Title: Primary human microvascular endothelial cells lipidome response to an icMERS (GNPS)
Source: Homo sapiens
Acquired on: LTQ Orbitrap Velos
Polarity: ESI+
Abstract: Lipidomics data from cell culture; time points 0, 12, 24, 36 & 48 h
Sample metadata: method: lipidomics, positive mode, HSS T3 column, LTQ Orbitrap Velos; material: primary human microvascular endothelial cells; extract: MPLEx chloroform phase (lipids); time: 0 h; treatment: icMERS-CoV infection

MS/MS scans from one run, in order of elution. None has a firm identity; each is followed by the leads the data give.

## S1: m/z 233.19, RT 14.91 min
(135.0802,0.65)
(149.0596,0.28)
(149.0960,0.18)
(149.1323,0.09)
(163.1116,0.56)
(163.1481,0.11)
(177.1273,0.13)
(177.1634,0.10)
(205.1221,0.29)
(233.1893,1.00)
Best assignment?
Small ions: 163.1481 C12H19+, 163.1116 C11H15O+, 149.1323 C11H17+, 149.0960 C10H13O+, 135.0802 C9H11O+.

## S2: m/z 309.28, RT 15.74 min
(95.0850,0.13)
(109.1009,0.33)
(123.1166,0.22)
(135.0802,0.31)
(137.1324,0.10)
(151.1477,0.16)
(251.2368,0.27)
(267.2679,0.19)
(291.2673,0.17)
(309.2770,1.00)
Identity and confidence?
Small ions: 151.1477 C11H19+, 137.1324 C10H17+, 123.1166 C9H15+, 109.1009 C8H13+, 95.0850 C7H11+.

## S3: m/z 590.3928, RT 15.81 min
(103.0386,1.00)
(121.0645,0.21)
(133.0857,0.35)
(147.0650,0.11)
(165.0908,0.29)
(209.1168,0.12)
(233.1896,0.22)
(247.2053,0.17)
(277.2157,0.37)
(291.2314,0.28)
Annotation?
Small ions: 165.0908 C10H13O2+, 147.0650 C6H11O4+, 133.0857 C6H13O3+, 121.0645 C8H9O+, 103.0386 C4H7O3+.

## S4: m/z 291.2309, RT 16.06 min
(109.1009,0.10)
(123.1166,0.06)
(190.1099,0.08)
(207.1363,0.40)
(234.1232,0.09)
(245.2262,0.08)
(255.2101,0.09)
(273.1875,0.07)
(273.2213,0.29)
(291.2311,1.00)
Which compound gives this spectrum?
Small ions: 123.1166 C9H15+, 109.1009 C8H13+.

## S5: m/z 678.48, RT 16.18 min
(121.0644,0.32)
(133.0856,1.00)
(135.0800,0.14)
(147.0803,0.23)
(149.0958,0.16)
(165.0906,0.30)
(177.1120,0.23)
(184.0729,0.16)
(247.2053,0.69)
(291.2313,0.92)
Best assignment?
Small ions: 149.0958 C10H13O+, 135.0800 C9H11O+, 133.0856 C6H13O3+, 121.0644 C8H9O+.

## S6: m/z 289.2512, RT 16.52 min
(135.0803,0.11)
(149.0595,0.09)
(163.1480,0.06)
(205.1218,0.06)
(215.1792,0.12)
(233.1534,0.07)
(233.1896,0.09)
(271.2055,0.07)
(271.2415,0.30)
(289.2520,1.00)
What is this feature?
Small ions: 163.1480 C12H19+, 135.0803 C9H11O+.

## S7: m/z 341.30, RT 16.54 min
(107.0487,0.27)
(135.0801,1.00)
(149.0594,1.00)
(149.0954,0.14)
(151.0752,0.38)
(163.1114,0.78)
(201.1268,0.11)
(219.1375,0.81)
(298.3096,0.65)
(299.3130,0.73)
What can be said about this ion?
Small ions: 135.0801 C9H11O+, 107.0487 C7H7O+.

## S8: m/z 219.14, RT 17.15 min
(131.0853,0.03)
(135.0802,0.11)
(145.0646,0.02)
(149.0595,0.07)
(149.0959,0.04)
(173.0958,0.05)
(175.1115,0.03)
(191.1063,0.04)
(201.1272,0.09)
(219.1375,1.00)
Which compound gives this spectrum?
No annotation.

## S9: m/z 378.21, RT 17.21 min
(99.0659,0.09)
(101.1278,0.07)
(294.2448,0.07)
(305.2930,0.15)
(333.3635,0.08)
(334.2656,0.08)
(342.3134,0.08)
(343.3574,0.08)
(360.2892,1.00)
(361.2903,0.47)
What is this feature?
Small ions: 99.0659 C3H7N4+.

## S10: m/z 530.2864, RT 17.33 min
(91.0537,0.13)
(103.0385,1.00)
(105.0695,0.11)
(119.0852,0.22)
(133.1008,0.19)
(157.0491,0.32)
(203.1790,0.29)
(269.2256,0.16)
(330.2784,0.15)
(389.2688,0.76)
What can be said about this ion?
Small ions: 157.0491 C7H9O4+, 133.1008 C10H13+, 119.0852 C9H11+, 105.0695 C8H9+, 103.0385 C4H7O3+, 91.0537 C7H7+.

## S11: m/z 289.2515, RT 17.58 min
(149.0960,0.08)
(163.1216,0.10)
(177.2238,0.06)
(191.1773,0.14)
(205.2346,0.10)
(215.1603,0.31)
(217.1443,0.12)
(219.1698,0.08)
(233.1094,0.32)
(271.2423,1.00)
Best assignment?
Small ions: 149.0960 C10H13O+.

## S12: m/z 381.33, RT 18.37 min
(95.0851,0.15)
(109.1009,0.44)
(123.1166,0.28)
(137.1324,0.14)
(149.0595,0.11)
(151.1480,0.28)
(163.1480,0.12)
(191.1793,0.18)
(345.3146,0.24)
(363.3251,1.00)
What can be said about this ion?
Small ions: 163.1480 C12H19+, 151.1480 C11H19+, 137.1324 C10H17+, 123.1166 C9H15+, 109.1009 C8H13+, 95.0851 C7H11+.

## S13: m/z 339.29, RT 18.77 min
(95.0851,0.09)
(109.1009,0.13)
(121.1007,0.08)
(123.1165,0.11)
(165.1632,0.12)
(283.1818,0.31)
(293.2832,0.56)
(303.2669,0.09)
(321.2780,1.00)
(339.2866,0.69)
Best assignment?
Small ions: 165.1632 C12H21+, 123.1165 C9H15+, 121.1007 C9H13+, 109.1009 C8H13+, 95.0851 C7H11+.

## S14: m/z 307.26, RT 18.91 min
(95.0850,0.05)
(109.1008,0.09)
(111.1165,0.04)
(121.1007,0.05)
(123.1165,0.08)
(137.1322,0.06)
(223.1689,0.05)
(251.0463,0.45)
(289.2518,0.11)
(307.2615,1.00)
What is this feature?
Small ions: 111.1165 C8H15+, 95.0850 C7H11+.

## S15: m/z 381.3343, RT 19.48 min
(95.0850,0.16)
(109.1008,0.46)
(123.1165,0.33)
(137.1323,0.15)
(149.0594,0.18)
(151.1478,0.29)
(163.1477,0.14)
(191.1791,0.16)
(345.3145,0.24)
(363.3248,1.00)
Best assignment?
Small ions: 163.1477 C12H19+, 151.1478 C11H19+, 137.1323 C10H17+, 123.1165 C9H15+, 109.1008 C8H13+, 95.0850 C7H11+.

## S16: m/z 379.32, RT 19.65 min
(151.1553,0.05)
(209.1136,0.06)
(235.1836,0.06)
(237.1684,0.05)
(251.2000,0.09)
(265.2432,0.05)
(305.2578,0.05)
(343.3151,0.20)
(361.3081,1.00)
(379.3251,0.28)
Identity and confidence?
No annotation.

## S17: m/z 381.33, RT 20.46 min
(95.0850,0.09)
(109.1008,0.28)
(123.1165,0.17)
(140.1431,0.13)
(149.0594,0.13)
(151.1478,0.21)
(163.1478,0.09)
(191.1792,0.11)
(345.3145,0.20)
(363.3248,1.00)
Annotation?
Small ions: 163.1478 C12H19+, 151.1478 C11H19+, 140.1431 C9H18N+, 123.1165 C9H15+, 109.1008 C8H13+, 95.0850 C7H11+.

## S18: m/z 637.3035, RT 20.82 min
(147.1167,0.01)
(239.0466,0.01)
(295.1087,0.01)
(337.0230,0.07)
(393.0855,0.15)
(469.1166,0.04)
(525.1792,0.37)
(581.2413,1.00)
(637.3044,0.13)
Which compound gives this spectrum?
Unknown.

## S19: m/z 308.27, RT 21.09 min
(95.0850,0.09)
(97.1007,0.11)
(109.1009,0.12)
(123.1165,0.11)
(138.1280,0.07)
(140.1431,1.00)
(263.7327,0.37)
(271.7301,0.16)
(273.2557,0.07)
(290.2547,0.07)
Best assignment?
Small ions: 140.1431 C9H18N+, 138.1280 C9H16N+, 123.1165 C9H15+, 109.1009 C8H13+, 97.1007 C7H13+, 95.0850 C7H11+.

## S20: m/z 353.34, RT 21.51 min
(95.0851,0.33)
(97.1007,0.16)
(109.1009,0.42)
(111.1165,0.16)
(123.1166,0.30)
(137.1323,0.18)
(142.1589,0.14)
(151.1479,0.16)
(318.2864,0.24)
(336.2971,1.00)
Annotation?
Small ions: 151.1479 C11H19+, 142.1589 C9H20N+, 137.1323 C10H17+, 123.1166 C9H15+, 111.1165 C8H15+, 109.1009 C8H13+, 97.1007 C7H13+, 95.0851 C7H11+.

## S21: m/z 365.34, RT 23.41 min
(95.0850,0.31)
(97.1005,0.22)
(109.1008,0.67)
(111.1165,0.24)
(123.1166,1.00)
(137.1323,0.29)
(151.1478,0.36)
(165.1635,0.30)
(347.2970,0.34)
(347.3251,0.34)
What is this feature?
Small ions: 165.1635 C12H21+, 151.1478 C11H19+, 137.1323 C10H17+, 123.1166 C9H15+, 111.1165 C8H15+, 109.1008 C8H13+, 97.1005 C7H13+, 95.0850 C7H11+.

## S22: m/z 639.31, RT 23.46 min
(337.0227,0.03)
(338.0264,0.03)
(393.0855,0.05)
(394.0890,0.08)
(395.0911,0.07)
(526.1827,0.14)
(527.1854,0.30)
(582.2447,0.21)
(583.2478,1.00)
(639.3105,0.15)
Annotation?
Not annotated.

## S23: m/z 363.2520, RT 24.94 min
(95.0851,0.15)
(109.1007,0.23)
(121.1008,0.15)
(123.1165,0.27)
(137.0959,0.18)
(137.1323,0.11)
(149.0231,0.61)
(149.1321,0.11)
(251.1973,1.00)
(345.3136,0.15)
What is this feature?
Small ions: 149.1321 C11H17+, 137.1323 C10H17+, 137.0959 C9H13O+, 123.1165 C9H15+, 121.1008 C9H13+, 109.1007 C8H13+, 95.0851 C7H11+.

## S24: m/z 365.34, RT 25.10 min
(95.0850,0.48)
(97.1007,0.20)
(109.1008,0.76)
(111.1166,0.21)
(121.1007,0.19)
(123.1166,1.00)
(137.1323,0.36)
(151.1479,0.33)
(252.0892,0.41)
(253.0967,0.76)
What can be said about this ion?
Small ions: 151.1479 C11H19+, 137.1323 C10H17+, 123.1166 C9H15+, 121.1007 C9H13+, 111.1166 C8H15+, 109.1008 C8H13+, 97.1007 C7H13+, 95.0850 C7H11+.

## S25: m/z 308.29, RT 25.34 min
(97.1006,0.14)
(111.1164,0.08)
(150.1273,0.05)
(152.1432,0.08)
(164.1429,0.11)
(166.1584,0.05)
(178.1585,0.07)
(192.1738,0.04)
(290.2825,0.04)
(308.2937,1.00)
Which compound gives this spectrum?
Small ions: 97.1006 C7H13+.

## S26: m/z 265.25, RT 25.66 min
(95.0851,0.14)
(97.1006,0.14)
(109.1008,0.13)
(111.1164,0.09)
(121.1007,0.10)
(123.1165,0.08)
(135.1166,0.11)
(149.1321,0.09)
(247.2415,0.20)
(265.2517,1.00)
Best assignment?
Not annotated.

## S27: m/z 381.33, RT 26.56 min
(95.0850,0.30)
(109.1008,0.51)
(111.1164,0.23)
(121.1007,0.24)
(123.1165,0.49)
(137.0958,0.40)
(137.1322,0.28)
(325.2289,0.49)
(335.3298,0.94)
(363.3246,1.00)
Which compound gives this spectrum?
Small ions: 137.1322 C10H17+, 137.0958 C9H13O+, 123.1165 C9H15+, 121.1007 C9H13+, 111.1164 C8H15+, 109.1008 C8H13+, 95.0850 C7H11+.

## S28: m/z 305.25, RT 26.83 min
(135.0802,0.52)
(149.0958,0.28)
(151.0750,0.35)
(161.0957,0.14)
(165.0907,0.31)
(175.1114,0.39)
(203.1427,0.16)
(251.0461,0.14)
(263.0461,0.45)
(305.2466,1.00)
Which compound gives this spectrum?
Not annotated.

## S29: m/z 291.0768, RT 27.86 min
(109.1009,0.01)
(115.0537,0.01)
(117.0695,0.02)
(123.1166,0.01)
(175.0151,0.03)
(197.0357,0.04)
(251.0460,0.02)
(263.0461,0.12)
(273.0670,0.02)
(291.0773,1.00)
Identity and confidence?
Small ions: 117.0695 C9H9+, 115.0537 C9H7+, 109.1009 C8H13+.

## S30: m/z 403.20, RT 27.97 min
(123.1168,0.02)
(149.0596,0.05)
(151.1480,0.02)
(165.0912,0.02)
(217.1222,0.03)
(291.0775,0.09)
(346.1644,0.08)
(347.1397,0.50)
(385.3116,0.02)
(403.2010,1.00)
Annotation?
No confident match or formula.
